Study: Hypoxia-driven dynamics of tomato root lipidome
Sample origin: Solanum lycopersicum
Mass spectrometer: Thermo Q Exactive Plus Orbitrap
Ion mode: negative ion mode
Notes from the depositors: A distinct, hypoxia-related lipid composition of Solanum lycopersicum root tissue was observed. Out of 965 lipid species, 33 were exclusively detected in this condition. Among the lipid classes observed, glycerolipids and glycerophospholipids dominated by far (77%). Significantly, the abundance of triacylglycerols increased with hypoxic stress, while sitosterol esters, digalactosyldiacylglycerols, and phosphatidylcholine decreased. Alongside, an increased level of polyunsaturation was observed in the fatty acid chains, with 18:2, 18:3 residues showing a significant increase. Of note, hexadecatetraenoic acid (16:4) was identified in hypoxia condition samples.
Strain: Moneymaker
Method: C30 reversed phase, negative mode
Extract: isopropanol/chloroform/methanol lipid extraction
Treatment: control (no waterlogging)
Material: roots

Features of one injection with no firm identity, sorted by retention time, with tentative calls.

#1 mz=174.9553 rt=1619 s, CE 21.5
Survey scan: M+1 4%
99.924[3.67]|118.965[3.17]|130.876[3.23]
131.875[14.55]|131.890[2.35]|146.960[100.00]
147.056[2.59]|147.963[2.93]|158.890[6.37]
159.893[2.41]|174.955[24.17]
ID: Reads as inorganic or metal-containing ion. A better scan would help confirm this.

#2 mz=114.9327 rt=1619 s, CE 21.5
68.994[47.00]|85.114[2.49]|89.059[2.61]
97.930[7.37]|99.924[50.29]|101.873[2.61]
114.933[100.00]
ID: Reads as inorganic or metal-containing ion. A better scan would help confirm this. The spectrum may be mixed.

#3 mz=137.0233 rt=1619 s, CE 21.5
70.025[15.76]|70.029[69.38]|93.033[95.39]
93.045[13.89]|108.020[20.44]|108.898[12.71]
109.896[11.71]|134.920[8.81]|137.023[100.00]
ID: Reads as inorganic or metal-containing ion. A better scan would help confirm this.

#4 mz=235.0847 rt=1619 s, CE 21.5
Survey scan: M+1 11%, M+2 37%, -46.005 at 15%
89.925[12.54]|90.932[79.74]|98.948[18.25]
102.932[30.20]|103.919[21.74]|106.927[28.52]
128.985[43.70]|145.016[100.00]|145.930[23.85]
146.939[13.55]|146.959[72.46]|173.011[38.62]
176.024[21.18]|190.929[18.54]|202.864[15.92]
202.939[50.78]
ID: Reads as inorganic or metal-containing ion. A better scan would help confirm this.

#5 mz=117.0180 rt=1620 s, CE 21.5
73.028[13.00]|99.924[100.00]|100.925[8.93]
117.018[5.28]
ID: Reads as inorganic or metal-containing ion. The spectrum may be mixed.

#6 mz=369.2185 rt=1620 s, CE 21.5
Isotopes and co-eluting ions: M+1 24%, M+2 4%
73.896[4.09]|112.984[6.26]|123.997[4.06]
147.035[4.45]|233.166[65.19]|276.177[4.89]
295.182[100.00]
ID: Ion formula probably C22H29N2O3-. A better scan would help confirm this.
Annotated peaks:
m/z 295.182 C19H23N2O- (loss of C3H6O2)
m/z 276.177 C20H22N- (loss of C2H7NO3)
m/z 233.166 C14H21N2O- (loss of C8H8O2)

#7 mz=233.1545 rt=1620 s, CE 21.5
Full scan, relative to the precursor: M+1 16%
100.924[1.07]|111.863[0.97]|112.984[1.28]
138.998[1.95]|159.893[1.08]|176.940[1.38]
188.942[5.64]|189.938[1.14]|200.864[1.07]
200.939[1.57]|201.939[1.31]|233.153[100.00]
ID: Reads as inorganic or metal-containing ion. A better scan would help confirm this.

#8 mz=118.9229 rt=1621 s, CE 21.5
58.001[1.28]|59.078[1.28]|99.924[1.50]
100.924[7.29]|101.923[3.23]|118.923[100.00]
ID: Reads as inorganic or metal-containing ion. The spectrum may be mixed.

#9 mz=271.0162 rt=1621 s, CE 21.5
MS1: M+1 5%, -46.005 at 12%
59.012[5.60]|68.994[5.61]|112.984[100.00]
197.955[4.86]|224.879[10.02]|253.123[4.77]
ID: Reads as inorganic or metal-containing ion.

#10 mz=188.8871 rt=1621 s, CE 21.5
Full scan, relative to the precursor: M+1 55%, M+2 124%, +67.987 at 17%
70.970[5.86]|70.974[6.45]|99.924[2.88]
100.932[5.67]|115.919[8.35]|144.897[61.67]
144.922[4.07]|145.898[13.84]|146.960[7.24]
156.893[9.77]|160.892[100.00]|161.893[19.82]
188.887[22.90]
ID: Reads as inorganic or metal-containing ion.

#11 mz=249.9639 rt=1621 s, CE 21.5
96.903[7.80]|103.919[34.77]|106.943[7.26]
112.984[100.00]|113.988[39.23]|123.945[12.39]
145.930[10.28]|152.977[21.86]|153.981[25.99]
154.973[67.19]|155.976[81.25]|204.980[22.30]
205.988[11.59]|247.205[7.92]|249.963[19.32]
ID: Reads as inorganic or metal-containing ion. The spectrum may be mixed.

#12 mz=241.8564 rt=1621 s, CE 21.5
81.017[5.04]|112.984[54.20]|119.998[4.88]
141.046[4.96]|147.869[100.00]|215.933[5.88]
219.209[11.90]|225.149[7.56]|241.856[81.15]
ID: Reads as inorganic or metal-containing ion. A better scan would help confirm this.

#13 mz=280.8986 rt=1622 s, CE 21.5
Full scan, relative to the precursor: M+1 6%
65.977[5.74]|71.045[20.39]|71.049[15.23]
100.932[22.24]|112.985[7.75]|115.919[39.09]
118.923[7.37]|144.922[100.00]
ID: Reads as inorganic or metal-containing ion.

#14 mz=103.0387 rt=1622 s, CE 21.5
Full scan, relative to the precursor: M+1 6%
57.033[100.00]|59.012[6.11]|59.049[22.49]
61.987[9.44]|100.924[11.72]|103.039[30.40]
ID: Precursor loses CO2 to 59.049, CH2O2 to 57.033.

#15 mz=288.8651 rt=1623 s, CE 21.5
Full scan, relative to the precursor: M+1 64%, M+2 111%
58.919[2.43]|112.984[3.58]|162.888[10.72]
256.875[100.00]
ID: Reads as inorganic or metal-containing ion. A better scan would help confirm this.

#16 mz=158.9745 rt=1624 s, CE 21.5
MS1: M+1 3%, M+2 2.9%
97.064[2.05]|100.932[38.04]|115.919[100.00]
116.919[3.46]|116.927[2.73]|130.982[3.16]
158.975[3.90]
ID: Reads as inorganic or metal-containing ion.
